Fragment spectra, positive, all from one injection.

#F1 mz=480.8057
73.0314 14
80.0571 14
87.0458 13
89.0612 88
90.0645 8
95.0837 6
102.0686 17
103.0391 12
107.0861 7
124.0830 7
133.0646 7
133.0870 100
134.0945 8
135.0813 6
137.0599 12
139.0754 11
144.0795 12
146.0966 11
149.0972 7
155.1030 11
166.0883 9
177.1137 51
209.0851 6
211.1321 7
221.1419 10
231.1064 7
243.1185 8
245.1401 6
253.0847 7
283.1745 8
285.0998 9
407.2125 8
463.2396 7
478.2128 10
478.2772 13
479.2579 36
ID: Low-mass fragments fit 103.0391 C4H7O3+, 89.0612 C4H9O2+, 87.0458 C4H7O2+. RT 3.9 min.

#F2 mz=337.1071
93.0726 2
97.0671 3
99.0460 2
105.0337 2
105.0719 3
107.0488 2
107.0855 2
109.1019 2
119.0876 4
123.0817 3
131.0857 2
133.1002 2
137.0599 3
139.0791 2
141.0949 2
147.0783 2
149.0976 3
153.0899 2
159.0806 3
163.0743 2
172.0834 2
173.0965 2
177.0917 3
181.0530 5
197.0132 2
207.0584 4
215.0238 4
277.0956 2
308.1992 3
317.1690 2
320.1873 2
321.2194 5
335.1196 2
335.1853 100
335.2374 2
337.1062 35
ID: Best ion formula, uncertain: C18H18NaO5+. This scan alone may not settle the call. Some main peaks are unassigned, so the spectrum may be mixed. RT 3.9 min.

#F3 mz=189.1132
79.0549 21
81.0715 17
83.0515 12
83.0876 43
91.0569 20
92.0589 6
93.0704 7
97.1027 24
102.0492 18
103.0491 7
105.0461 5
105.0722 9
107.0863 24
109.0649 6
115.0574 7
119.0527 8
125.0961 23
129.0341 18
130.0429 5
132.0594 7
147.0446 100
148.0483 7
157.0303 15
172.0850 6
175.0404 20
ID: Main product ions: 107.0863 C8H11+, 97.1027 C7H13+, 83.0876 C6H11+. The ion is C9H17O4+. Some main peaks are unassigned, so the spectrum may be mixed. RT 3.5 min.

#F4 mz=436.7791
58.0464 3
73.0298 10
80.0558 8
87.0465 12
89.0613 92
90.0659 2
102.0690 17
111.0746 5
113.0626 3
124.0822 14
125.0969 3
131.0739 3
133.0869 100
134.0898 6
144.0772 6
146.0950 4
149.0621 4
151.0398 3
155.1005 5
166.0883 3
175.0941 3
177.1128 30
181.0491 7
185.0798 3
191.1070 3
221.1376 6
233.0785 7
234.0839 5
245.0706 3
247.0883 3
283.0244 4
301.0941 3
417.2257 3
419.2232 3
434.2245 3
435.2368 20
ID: Low-mass fragments fit 89.0613 C4H9O2+, 73.0298 C3H5O2+. RT 3.8 min.

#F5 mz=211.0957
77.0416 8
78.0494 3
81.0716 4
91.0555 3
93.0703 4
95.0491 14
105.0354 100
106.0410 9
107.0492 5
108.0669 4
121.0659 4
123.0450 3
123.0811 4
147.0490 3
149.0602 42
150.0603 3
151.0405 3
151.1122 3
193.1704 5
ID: Assigned ions: 149.0602 C9H9O2+, 105.0354 C7H5O+, 95.0491 C6H7O+. Likely 2-(2-Hydroxyethoxy)ethyl benzoate, O=C(OCCOCCO)c1ccccc1 (C11H14O4, [M+H]+). Likely class: Benzene and substituted derivatives. Confidence 0.73. RT 3.5 min.
Possible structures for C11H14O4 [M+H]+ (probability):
- 2-(2-Hydroxyethoxy)ethyl benzoate, O=C(OCCOCCO)c1ccccc1, p=0.73
- something else, p=0.27

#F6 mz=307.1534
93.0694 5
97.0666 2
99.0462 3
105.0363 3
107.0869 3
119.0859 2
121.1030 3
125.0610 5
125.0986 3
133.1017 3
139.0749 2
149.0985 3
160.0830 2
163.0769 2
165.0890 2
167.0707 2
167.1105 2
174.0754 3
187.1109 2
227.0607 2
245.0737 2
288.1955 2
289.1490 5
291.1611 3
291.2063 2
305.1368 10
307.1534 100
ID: Assigned ions: 149.0985 C10H13O+, 125.0610 C7H9O2+, 107.0869 C8H11+, 93.0694 C7H9+. Best ion formula, uncertain: C17H23O5+. Confidence 0.52. RT 3.6 min.
Possible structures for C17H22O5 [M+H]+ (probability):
- CC=C(COC(C)=O)C(=O)OC1C=C(C=O)C(C)(C)C=C1C, p=0.16
- CC(=O)OCC(C)=CC(=O)OC1C=C(C)C=C(C=O)C1(C)C, p=0.10
- CC(=O)OCC=C(C)C(=O)OC1C=C(C=O)C(C)(C)C=C1C, p=0.06
- CC(=O)OCC(C)=CC(=O)OC1C=C(C=O)C(C)(C)C=C1C, p=0.05
- something else, p=0.63

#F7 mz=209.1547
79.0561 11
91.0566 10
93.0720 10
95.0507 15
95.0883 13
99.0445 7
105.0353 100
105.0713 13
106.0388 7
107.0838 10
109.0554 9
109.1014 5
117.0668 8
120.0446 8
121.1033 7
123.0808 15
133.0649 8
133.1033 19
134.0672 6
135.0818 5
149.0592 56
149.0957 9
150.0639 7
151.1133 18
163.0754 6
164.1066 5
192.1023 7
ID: The ion is C13H21O2+. This scan alone may not settle the call. Confidence 0.98. RT 3.4 min.

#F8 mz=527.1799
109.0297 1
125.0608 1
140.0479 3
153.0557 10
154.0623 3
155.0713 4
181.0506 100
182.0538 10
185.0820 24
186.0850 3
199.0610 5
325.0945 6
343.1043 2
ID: [M+H]+ of C24H30O13; a weak lead is COc1cc(C(=O)OCC2OC(Oc3cc(OC)c(OC)c(OC)c3)C(O)C(O)C2O)cc(OC)c1O or something close to it. Likely class: Tannins. Confidence 0.53. RT 3.7 min.
Possible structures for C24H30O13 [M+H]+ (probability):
- COc1cc(C(=O)OCC2OC(Oc3cc(OC)c(OC)c(OC)c3)C(O)C(O)C2O)cc(OC)c1O, p=0.12
- COc1cc(OC)c(OC2OC(COC(=O)c3cc(OC)c(O)c(OC)c3)C(O)C(O)C2O)c(OC)c1 (in silico), p=0.04
- something else, p=0.84

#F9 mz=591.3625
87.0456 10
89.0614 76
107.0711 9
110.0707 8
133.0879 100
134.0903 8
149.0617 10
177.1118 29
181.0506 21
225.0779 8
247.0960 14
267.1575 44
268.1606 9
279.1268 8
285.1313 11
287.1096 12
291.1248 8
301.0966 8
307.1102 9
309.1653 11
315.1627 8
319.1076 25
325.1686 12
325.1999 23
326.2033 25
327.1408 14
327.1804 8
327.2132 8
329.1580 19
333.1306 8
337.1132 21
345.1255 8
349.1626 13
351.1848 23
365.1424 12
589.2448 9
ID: Main product ions: 267.1575 C15H23O4+, 177.1118 C8H17O4+, 133.0879 C6H13O3+, 89.0614 C4H9O2+. Likely HO-PEG13-OH, OCCOCCOCCOCCOCCOCCOCCOCCOCCOCCOCCOCCOCCO (C26H54O14, [M+H]+). Confidence 0.85. RT 3.4 min.
Possible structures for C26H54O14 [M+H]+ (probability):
- HO-PEG13-OH, OCCOCCOCCOCCOCCOCCOCCOCCOCCOCCOCCOCCOCCO, p=0.85
- something else, p=0.15

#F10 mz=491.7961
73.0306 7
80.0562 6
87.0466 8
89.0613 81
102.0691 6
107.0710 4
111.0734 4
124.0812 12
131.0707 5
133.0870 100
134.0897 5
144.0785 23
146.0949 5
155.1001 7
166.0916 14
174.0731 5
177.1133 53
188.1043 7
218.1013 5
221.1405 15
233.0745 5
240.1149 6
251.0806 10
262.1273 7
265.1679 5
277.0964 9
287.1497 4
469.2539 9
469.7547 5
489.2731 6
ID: Low-mass fragments fit 89.0613 C4H9O2+, 73.0306 C3H5O2+. RT 3.9 min.

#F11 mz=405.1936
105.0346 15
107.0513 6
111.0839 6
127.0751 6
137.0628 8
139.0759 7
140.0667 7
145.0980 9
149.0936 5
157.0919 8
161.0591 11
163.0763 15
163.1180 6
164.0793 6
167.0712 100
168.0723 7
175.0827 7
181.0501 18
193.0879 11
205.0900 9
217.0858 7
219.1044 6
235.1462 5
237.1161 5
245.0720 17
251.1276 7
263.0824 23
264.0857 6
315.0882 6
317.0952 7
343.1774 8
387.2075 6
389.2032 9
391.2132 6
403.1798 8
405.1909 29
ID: The ion is C22H29O7+. This scan alone may not settle the call. Confidence 0.96. RT 3.5 min.
Possible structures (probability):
- COc1cc(CCC(=O)CC(O)CCc2cc(OC)c(O)c(OC)c2)ccc1O as [M+H]+, p=0.08
- 5,5'-Dimethoxysecoisolariciresinol, COc1cc(CC(CO)C(CO)Cc2cc(OC)c(O)c(OC)c2)cc(OC)c1O as [M+H-H2O]+, p=0.03
- COc1cc(CC(O)C(O)CC(O)CCc2cc(OC)c(O)c(OC)c2)ccc1O as [M+H-H2O]+, p=0.03
- something else, p=0.86

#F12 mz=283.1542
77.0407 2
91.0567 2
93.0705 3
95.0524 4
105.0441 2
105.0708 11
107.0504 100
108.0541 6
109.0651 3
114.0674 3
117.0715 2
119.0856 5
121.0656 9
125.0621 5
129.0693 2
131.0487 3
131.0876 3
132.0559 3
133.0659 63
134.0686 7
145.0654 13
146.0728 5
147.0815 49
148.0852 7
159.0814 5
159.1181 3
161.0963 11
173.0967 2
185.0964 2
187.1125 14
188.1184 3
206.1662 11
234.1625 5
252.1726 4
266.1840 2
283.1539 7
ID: Best ion formula, uncertain: C15H23O5+. This scan alone may not settle the call. Confidence 0.74. RT 3.6 min.

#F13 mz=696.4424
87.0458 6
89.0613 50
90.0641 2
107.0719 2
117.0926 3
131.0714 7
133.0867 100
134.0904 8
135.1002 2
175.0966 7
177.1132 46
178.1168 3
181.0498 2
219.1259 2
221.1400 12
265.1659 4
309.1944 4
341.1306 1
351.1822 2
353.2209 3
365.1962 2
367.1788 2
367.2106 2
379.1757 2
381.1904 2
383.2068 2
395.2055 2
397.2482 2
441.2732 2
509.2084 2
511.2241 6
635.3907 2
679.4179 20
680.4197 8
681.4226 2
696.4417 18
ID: Likely HO-PEG15-OH, OCCOCCOCCOCCOCCOCCOCCOCCOCCOCCOCCOCCOCCOCCOCCO (C30H62O16, [M+NH4]+). This scan alone may not settle the call. Confidence 0.76. RT 3.5 min.
Possible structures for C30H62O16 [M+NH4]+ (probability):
- HO-PEG15-OH, OCCOCCOCCOCCOCCOCCOCCOCCOCCOCCOCCOCCOCCOCCOCCO, p=0.76
- something else, p=0.24

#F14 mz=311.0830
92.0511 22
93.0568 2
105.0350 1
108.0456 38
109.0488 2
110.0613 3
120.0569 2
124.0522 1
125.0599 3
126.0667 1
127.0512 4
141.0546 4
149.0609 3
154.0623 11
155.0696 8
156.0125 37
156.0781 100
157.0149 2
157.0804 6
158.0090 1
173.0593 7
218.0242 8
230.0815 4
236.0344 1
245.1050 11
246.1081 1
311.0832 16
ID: Assigned ions: 156.0781 C6H10N3O2+, 108.0456 C6H6NO+. Likely Sulfadimethoxine, COc1cc(NS(=O)(=O)c2ccc(N)cc2)nc(OC)n1 (C12H14N4O4S, [M+H]+). Confidence 0.79. RT 3.9 min.
Possible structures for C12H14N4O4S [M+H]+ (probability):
- Sulfadimethoxine, COc1cc(NS(=O)(=O)c2ccc(N)cc2)nc(OC)n1, p=0.79
- sulphamoprine, COc1cc(OC)nc(NS(=O)(=O)c2ccc(N)cc2)n1, p=0.09
- Sulfadoxine, COc1ncnc(NS(=O)(=O)c2ccc(N)cc2)c1OC, p=0.05
- something else, p=0.07

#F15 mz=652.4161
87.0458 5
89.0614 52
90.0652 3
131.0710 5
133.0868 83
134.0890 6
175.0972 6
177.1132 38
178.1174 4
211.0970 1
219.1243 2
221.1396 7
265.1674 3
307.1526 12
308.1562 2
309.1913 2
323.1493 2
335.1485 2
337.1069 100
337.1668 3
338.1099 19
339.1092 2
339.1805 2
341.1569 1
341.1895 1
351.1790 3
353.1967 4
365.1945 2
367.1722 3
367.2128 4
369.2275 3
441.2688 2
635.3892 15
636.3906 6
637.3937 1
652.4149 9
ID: Main product ions: 635.3892 C28H59O15+, 177.1132 C8H17O4+, 133.0868 C6H13O3+, 89.0614 C4H9O2+. The ion is C28H62NO15+. Likely class: Organooxygen compounds. Confidence 0.98. RT 3.5 min.

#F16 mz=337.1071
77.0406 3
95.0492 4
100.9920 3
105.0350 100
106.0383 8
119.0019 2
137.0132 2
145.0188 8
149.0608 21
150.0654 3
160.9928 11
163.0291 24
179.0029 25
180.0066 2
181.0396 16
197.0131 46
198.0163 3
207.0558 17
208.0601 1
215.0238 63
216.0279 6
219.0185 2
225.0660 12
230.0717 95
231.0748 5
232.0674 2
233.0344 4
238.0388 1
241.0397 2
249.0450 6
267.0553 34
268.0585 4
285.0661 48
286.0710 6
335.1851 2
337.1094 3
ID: Best ion formula, uncertain: C18H18NaO5+. This scan alone may not settle the call. Some main peaks are unassigned, so the spectrum may be mixed. RT 3.7 min.

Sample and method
Species: Homo sapiens
Mass spectrometer: maXis
Preparation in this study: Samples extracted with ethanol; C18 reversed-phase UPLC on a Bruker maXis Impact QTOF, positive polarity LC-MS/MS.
Clinical group: healthy late preterm infant
Method: C18 RP-UPLC maXis Impact positive mode
Material: oral cavity swab
Keywords: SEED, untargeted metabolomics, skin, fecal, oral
